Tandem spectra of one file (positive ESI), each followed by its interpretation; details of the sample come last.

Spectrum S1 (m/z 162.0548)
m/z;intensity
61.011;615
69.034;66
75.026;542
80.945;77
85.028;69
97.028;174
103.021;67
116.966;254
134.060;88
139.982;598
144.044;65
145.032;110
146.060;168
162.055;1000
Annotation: Best ion formula, uncertain: C9H8NO2+. Some main peaks are unassigned, so the spectrum may be mixed. RT 1.5 min.

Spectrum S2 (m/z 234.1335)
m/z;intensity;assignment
72.045;54;C3H6NO+ (loss of C7H14O4)
85.065;46;C5H9O+ (loss of C5H11NO4)
86.096;42;C5H12N+ (loss of C5H8O5)
88.039;73;C3H6NO2+ (loss of C7H14O3)
90.055;46;C3H8NO2+ (loss of C7H12O3)
103.075;39;
104.071;1000;C4H10NO2+ (loss of C6H10O3)
105.074;51;
124.076;52;C7H10NO+ (loss of C3H10O4)
130.050;59;C5H8NO3+ (loss of C5H12O2)
184.097;68;C9H14NO3+ (loss of CH6O2)
202.108;90;C9H16NO4+ (loss of CH4O)
216.123;116;C10H18NO4+ (loss of H2O)
234.133;112;C10H20NO5+ (precursor)
Annotation: Tentatively Methyl pantothenate, COC(=O)CCNC(=O)C(O)C(C)(C)CO (C10H19NO5, [M+H]+). (p = 0.65). RT 1.5 min.
Chance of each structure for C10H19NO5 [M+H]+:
- 65% Methyl pantothenate, COC(=O)CCNC(=O)C(O)C(C)(C)CO
- 35% not listed

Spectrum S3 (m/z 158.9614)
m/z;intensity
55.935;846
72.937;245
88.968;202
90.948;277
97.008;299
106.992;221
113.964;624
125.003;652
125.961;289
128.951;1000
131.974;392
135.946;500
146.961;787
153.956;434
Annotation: Reads as inorganic or metal-containing ion. (p = 0.80). RT 1.5 min.

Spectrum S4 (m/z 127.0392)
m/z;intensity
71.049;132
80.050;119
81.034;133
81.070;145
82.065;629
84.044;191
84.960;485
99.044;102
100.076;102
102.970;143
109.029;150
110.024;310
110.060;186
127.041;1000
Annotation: Precursor loses H2O to 109.029, CO to 99.044, CH2O2 to 81.034. No confident formula. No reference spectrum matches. RT 1.6 min.

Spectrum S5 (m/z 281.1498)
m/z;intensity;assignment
70.065;332;C4H8N+
72.081;514;C4H10N+
84.045;109;C4H6NO+ (loss of C10H15NO3)
84.081;584;C5H10N+ (loss of C9H11NO4)
86.096;486;C5H12N+ (loss of C9H9NO4)
110.071;153;
114.066;112;
116.071;124;C5H10NO2+ (loss of C9H11NO2)
120.081;262;C8H10N+ (loss of C6H11NO4)
129.102;234;C6H13N2O+ (loss of C8H8O3)
130.087;115;C6H12NO2+ (loss of C8H9NO2)
136.076;270;C8H10NO+ (loss of C6H11NO3)
147.092;246;C9H11N2+ (loss of C5H10O4)
281.149;1000;C14H21N2O4+ (precursor)
Annotation: C14H21N2O4+; most likely C14H20N2O4 as [M+H]+. No structure assigned. Class: Carboxylic acids and derivatives. (p = 0.90). RT 1.6 min.

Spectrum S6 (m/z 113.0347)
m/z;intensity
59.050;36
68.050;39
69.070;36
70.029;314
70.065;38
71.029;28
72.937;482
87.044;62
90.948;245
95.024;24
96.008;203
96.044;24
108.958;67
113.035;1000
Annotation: [M+H]+ of C4H4N2O2, probably Uracil, O=c1cc[nH]c(=O)[nH]1. RT 1.6 min.

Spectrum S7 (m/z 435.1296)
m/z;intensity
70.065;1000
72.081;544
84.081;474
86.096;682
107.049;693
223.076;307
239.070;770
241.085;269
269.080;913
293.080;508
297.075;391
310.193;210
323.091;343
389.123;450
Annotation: Precursor loses CH2O2 to 389.123. Fragments with one fitting formula: 86.096 C5H12N+, 84.081 C5H10N+, 72.081 C4H10N+, 70.065 C4H8N+. Ranked ion formulas (unconfirmed): C22H19N4O6+, score 0.17. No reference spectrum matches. RT 1.6 min.

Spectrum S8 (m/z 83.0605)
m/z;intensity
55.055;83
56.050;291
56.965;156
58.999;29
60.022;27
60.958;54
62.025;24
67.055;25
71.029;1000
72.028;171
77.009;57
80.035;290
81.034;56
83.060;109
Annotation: Best ion formula, uncertain: C4H7N2+. This spectrum alone may not be enough to confirm it. Some main peaks are unassigned, so the spectrum may be mixed. RT 1.6 min.

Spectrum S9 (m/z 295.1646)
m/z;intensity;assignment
70.065;102;C4H8N+
84.044;173;C4H6NO+
84.081;201;C5H10N+
86.096;617;C5H12N+
120.081;393;C8H10N+ (loss of C7H13NO4)
121.065;197;C8H9O+ (loss of C7H14N2O3)
130.050;188;C5H8NO3+ (loss of C10H15NO)
136.076;1000;C8H10NO+ (loss of C7H13NO3)
148.061;196;C5H10NO4+ (loss of C10H13N)
149.060;180;C9H9O2+ (loss of C6H14N2O2)
166.086;142;C9H12NO2+ (loss of C6H11NO2)
191.118;401;C11H15N2O+ (loss of C4H8O3)
254.149;115;
295.165;147;C15H23N2O4+ (precursor)
Annotation: Likely H-Tyr-Leu-OH, CC(C)CC(NC(=O)C(N)Cc1ccc(O)cc1)C(=O)O or a close isomer (C15H22N2O4, [M+H]+). Class: Carboxylic acids and derivatives. (p = 0.77). RT 1.7 min.

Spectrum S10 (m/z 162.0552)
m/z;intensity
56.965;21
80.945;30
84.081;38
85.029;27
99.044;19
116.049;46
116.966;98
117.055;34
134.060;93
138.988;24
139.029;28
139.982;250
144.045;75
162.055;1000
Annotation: C9H8NO2+; most likely C9H7NO2 as [M+H]+. No structure assigned. RT 1.7 min.

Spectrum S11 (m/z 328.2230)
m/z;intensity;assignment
70.065;415;C4H8N+
72.081;349;C4H10N+
84.081;124;C5H10N+
86.096;784;C5H12N+
116.071;1000;C5H10NO2+
117.074;64;
120.081;232;C8H10N+
129.102;62;C6H13N2O+ (loss of C10H17NO3)
171.113;55;C8H15N2O2+ (loss of C8H15NO2)
185.165;496;C10H21N2O+ (loss of C6H9NO3)
186.168;56;
187.144;82;C9H19N2O2+ (loss of C7H11NO2)
213.160;187;C11H21N2O2+ (loss of C5H9NO2)
215.139;54;C10H19N2O3+ (loss of C6H11NO)
Annotation: [M+H]+ of C16H29N3O4; a weak lead is Leu-Val-Pro, CC(C)CC(N)C(=O)NC(C(=O)N1CCCC1C(=O)O)C(C)C or something close to it. (p = 0.52). RT 1.7 min.
Chance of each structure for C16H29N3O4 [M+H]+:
- 10% Ile-Val-Pro, CCC(C)C(N)C(=O)NC(C(=O)N1CCCC1C(=O)O)C(C)C
- 8% Val-Ile-Pro, CCC(C)C(NC(=O)C(N)C(C)C)C(=O)N1CCCC1C(=O)O
- 6% Leu-Val-Pro, CC(C)CC(N)C(=O)NC(C(=O)N1CCCC1C(=O)O)C(C)C
- 4% Val-Leu-Pro, CC(C)CC(NC(=O)C(N)C(C)C)C(=O)N1CCCC1C(=O)O
- 72% not listed

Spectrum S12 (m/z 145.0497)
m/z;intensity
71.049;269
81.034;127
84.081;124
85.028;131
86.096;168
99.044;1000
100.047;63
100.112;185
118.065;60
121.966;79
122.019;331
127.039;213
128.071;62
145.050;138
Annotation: Precursor loses H2O to 127.039, CH2O2 to 99.044, C2H4O2 to 85.028, C2H2O3 to 71.049. Fragments with one fitting formula: 85.028 C4H5O2+. No confident formula. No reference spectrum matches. RT 1.7 min.

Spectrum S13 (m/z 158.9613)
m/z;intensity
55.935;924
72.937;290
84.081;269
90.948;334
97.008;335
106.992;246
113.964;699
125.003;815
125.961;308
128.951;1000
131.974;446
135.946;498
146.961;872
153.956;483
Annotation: Reads as inorganic or metal-containing ion. (p = 0.80). RT 1.7 min.

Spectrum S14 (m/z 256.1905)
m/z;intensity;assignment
70.065;27;C4H8N+ (loss of C10H18O3)
72.081;17;C4H10N+ (loss of C10H16O3)
84.081;30;C5H10N+ (loss of C9H16O3)
86.096;35;C5H12N+ (loss of C9H14O3)
98.096;26;C6H12N+ (loss of C8H14O3)
114.066;19;
120.081;19;C8H10N+ (loss of C6H16O3)
192.048;30;
210.058;40;
220.169;58;C14H22NO+ (loss of 2 H2O)
238.053;94;
238.180;130;C14H24NO2+ (loss of H2O)
239.183;24;
256.190;1000;C14H26NO3+ (precursor)
Annotation: C14H26NO3+; most likely C14H25NO3 as [M+H]+. No structure assigned. (p = 0.76). RT 1.8 min.

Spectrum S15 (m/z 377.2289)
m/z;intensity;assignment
70.065;354;C4H8N+
72.081;154;C4H10N+
84.081;115;C5H10N+
86.096;495;C5H12N+
96.044;179;C5H6NO+
164.107;495;C10H14NO+
166.123;191;C10H16NO+
182.118;102;C10H16NO2+ (loss of C7H17NO5)
200.128;459;C10H18NO3+ (loss of C7H15NO4)
277.190;103;C16H25N2O2+ (loss of CH8O5)
323.196;1000;C17H27N2O4+ (loss of 3 H2O)
324.199;235;
341.207;103;C17H29N2O5+ (loss of 2 H2O)
359.218;83;C17H31N2O6+ (loss of H2O)
Annotation: C17H33N2O7+; most likely C17H32N2O7 as [M+H]+. No structure assigned. (p = 0.90). RT 1.8 min.

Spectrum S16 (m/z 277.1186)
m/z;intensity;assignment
70.065;614;C4H8N+
72.081;257;C4H10N+
84.044;140;C4H6NO+ (loss of C10H11NO3)
84.081;225;C5H10N+ (loss of C9H7NO4)
86.096;260;C5H12N+ (loss of C9H5NO4)
118.069;1000;
120.081;541;C8H10N+ (loss of C6H7NO4)
129.102;110;C6H13N2O+ (loss of C8H4O3)
144.081;107;C10H10N+ (loss of C4H7NO4)
186.091;323;C12H12NO+ (loss of C2H5NO3)
188.071;103;C11H10NO2+ (loss of C3H7NO2)
230.081;101;C13H12NO3+ (loss of CH5NO)
231.113;213;C13H15N2O2+ (loss of CH2O2)
259.107;120;C14H15N2O3+ (loss of H2O)
Annotation: C14H17N2O4+; most likely C14H16N2O4 as [M+H]+. No structure assigned. This scan alone may not settle the call. (p = 0.87). RT 1.8 min.

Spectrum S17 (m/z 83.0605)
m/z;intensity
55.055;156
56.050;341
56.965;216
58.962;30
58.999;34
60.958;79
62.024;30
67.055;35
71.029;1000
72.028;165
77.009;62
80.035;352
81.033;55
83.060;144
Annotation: The ion is C4H7N2+. This scan alone may not settle the call. Some main peaks are unassigned, so the spectrum may be mixed. RT 1.8 min.

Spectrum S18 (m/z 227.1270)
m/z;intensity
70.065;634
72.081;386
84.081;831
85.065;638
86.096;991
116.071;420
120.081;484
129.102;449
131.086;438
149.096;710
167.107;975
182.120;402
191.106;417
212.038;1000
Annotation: Precursor loses 2 H2O to 191.106, C2H4O2 to 167.107. Fragments with one fitting formula: 120.081 C8H10N+, 86.096 C5H12N+, 84.081 C5H10N+, 72.081 C4H10N+, 70.065 C4H8N+. No confident formula. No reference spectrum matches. RT 1.9 min.

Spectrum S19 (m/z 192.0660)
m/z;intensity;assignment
84.081;27;
86.096;24;
133.101;40;
146.060;1000;C9H8NO+ (loss of CH2O2)
147.064;126;
192.066;106;C10H10NO3+ (precursor)
Annotation: Tentatively 5-hydroxyindole-3-acetic acid, O=C(O)Cc1c[nH]c2ccc(O)cc12 (C10H9NO3, [M+H]+). (p = 0.56). RT 1.9 min.
Chance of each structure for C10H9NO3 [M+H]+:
- 56% 5-hydroxyindole-3-acetic acid, O=C(O)Cc1c[nH]c2ccc(O)cc12
- 7% (2-oxo-2,3-dihydro-1H-indol-3-yl)acetic acid, O=C(O)CC1C(O)=Nc2ccccc21
- 37% not listed

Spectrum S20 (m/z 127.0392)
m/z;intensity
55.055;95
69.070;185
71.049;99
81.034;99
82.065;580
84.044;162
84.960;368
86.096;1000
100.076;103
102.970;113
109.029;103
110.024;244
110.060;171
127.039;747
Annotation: Precursor loses H2O to 109.029. Fragments with one fitting formula: 55.055 C4H7+. No confident formula. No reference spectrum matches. RT 1.9 min.

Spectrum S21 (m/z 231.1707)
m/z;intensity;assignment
72.081;1000;C4H10N+ (loss of C7H13NO3)
84.081;214;C5H10N+ (loss of C6H13NO3)
86.096;959;C5H12N+ (loss of C6H11NO3)
130.065;144;
132.102;134;C6H14NO2+ (loss of C5H9NO)
133.101;102;C10H13+ (loss of CH10N2O3)
146.060;181;
158.096;613;
168.081;111;
168.138;169;C10H18NO+ (loss of CH5NO2)
173.133;216;
186.149;154;C10H20NO2+ (loss of CH3NO)
188.071;182;
214.087;163;
Annotation: C11H23N2O3+; most likely C11H22N2O3 as [M+H]+. No structure assigned. Class: Carboxylic acids and derivatives. (p = 0.92). RT 2.0 min.
Chance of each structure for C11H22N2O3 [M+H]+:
- 20% Valylleucine, CC(C)CC(NC(=O)C(N)C(C)C)C(=O)O
- 8% ValylIsoleucine, CCC(C)C(NC(=O)C(N)C(C)C)C(=O)O
- 5% 2-(5-aminopentanoylamino)-4-methylpentanoic acid, CC(C)CC(NC(=O)CCCCN)C(=O)O
- 67% not listed

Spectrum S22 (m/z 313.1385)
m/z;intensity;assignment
86.096;227;C5H12N+
114.066;796;
164.107;250;C10H14NO+ (loss of C4H7NO5)
176.057;298;C6H10NO5+ (loss of C8H11NO)
208.097;522;C11H14NO3+ (loss of C3H7NO3)
210.113;335;C11H16NO3+ (loss of C3H5NO3)
235.107;238;C12H15N2O3+ (loss of C2H6O3)
236.091;1000;C12H14NO4+ (loss of C2H7NO2)
237.095;168;
250.107;277;C13H16NO4+ (loss of CH5NO2)
253.118;491;C12H17N2O4+ (loss of C2H4O2)
260.091;392;C14H14NO4+ (loss of 2 H2O + NH3)
278.101;882;C14H16NO5+ (loss of H2O + NH3)
279.105;178;
Annotation: Best ion formula, uncertain: C14H21N2O6+. (p = 0.76). RT 2.0 min.

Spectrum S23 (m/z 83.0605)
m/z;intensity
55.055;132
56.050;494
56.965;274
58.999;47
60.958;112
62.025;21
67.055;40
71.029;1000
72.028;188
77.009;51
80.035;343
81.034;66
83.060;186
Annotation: The ion is C4H7N2+. This scan alone may not settle the call. Some main peaks are unassigned, so the spectrum may be mixed. RT 2.0 min.

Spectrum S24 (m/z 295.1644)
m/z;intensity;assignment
56.050;146;C3H6N+
70.065;125;C4H8N+
72.081;141;C4H10N+
84.081;210;C5H10N+
86.096;326;C5H12N+
104.053;333;
114.068;59;
119.049;55;C8H7O+ (loss of C7H16N2O3)
120.081;225;C8H10N+ (loss of C7H13NO4)
129.102;129;C6H13N2O+ (loss of C9H10O3)
136.076;1000;C8H10NO+ (loss of C7H13NO3)
137.079;104;
166.086;104;C9H12NO2+ (loss of C6H11NO2)
182.129;132;
Annotation: Likely H-Tyr-Leu-OH, CC(C)CC(NC(=O)C(N)Cc1ccc(O)cc1)C(=O)O or a close isomer (C15H22N2O4, [M+H]+). Class: Carboxylic acids and derivatives. (p = 0.88). RT 2.1 min.
Chance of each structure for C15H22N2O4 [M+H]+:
- 30% H-Tyr-Ile-OH, CCC(C)C(NC(=O)C(N)Cc1ccc(O)cc1)C(=O)O
- 14% H-Tyr-Leu-OH, CC(C)CC(NC(=O)C(N)Cc1ccc(O)cc1)C(=O)O
- 56% not listed

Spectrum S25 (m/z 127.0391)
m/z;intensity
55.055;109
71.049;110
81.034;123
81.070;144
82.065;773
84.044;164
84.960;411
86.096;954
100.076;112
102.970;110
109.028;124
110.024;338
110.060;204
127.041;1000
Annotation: Precursor loses H2O to 109.028, CH2O2 to 81.034. Fragments with one fitting formula: 55.055 C4H7+. No confident formula. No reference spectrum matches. RT 2.1 min.

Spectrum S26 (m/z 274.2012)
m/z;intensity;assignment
70.065;1000;C4H8N+
72.081;199;C4H10N+
84.081;438;C5H10N+ (loss of C9H18O4)
86.096;763;C5H12N+ (loss of C9H16O4)
88.039;165;C3H6NO2+ (loss of C11H22O2)
110.071;207;
120.081;213;C8H10N+ (loss of C6H18O4)
130.065;168;C9H8N+ (loss of C5H20O4)
130.087;139;C6H12NO2+ (loss of C8H16O2)
159.092;667;
184.076;279;
202.086;803;
256.193;195;
274.203;304;C14H28NO4+ (precursor)
Annotation: Best ion formula, uncertain: C14H28NO4+. This scan alone may not settle the call. (p = 0.76). RT 2.1 min.

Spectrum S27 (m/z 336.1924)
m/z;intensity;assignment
70.065;240;C4H8N+
72.081;997;C4H10N+
84.081;335;C5H10N+
86.096;461;C5H12N+
116.071;105;C5H10NO2+
120.081;475;C8H10N+
123.044;193;C7H7O2+
129.102;108;C6H13N2O+
130.086;91;C6H12NO2+
143.118;1000;C7H15N2O+ (loss of C10H11NO3)
149.060;151;C9H9O2+ (loss of C8H17N3O2)
166.086;387;C9H12NO2+ (loss of C8H14N2O2)
171.113;415;C8H15N2O2+ (loss of C9H11NO2)
175.075;97;C11H11O2+ (loss of C6H15N3O2)
Annotation: [M+H]+ of C17H25N3O4; a weak lead is Ala-Val-Phe, CC(N)C(=O)NC(C(=O)NC(Cc1ccccc1)C(=O)O)C(C)C or something close to it. Class: Polypeptides. (p = 0.53). RT 2.1 min.
Chance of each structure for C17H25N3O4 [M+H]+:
- 25% Ala-Val-Phe, CC(N)C(=O)NC(C(=O)NC(Cc1ccccc1)C(=O)O)C(C)C
- 7% Val-Ala-Phe, CC(NC(=O)C(N)C(C)C)C(=O)NC(Cc1ccccc1)C(=O)O
- 68% not listed

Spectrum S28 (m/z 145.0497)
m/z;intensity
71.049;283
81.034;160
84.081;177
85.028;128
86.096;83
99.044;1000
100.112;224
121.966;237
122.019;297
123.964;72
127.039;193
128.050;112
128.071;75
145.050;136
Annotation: Precursor loses H2O to 127.039, CH2O2 to 99.044, CH2O2 + H2O to 81.034, C2H2O3 to 71.049. Fragments with one fitting formula: 85.028 C4H5O2+. No confident formula. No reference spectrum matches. RT 2.2 min.

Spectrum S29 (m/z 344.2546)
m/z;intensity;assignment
70.065;122;C4H8N+
72.081;95;C4H10N+
84.081;120;C5H10N+
86.096;1000;C5H12N+
123.044;86;C7H7O2+
130.087;76;C6H12NO2+
187.144;412;C9H19N2O2+ (loss of C8H15NO2)
199.181;316;C11H23N2O+ (loss of C6H11NO3)
204.066;141;
205.050;83;
215.139;124;C10H19N2O3+ (loss of C7H15NO)
227.175;99;C12H23N2O2+ (loss of C5H11NO2)
299.090;96;
327.086;92;
Annotation: [M+H]+ of C17H33N3O4; a weak lead is Leu-Ile-Val, CCC(C)C(NC(=O)C(N)CC(C)C)C(=O)NC(C(=O)O)C(C)C or something close to it. (p = 0.51). RT 2.3 min.
Chance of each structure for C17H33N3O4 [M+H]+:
- 5% Leu-Leu-Val, CC(C)CC(N)C(=O)NC(CC(C)C)C(=O)NC(C(=O)O)C(C)C
- 3% Ile-Leu-Val, CCC(C)C(N)C(=O)NC(CC(C)C)C(=O)NC(C(=O)O)C(C)C
- 3% Leu-Ile-Val, CCC(C)C(NC(=O)C(N)CC(C)C)C(=O)NC(C(=O)O)C(C)C
- 89% not listed

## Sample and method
Organism or sample type: Mus musculus
MS platform: Q-Exactive
Study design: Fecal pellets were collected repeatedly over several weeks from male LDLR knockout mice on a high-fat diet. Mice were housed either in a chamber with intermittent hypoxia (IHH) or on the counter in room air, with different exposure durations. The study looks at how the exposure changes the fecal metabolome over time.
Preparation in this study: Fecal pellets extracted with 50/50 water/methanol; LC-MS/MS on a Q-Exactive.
Medium: high-fat diet
Dose: 4 weeks
Material: feces
Time: collection 1
Cage: 9
Latitude and longitude as deposited: 32.84 N, 117.26 W
Genotype: LDLR knockout
Treatment: intermittent hypoxia (IHH)
Setting: In chamber
Extract: 50/50 water/methanol
Study: Mouse Fecal Metabolites
MassIVE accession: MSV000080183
